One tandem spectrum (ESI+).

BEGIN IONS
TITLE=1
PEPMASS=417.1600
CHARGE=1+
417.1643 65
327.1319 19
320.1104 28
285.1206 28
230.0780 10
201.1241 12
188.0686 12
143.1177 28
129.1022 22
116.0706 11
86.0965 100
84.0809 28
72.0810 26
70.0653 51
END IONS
Best ion formula, uncertain: C19H26N2NaO7+. Another ion of the same compound would help confirm this. tR 2.4 min.
Peak assignments: 417.1643 = C19H26N2NaO7+ (precursor); 320.1104 = C14H19NNaO6+; 285.1206 = C14H18N2NaO3+; 230.0780 = C11H13NNaO3+; 188.0686 = C9H11NNaO2+; 143.1177 = C7H15N2O+; 129.1022 = C6H13N2O+; 116.0706 = C5H10NO2+; 86.0965 = C5H12N+; 84.0809 = C5H10N+; 72.0810 = C4H10N+; 70.0653 = C4H8N+

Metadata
Organism or sample type: Mus musculus
Instrument: Q Exactive
Preparation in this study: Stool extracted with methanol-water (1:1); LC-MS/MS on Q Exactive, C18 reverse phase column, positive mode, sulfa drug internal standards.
Sample metadata: method: C18 reverse phase, positive mode, Q Exactive; strain: C57BL/6N; extract: methanol-water (1:1); time: necropsy; sleep: ad libitum; latitude and longitude as deposited: 42.06 N, 87.67 W; material: stool; treatment: MV
Title: ONR Primary - Stool
Keywords: sleep, GNPS, ONR, Stool, Metabolomics
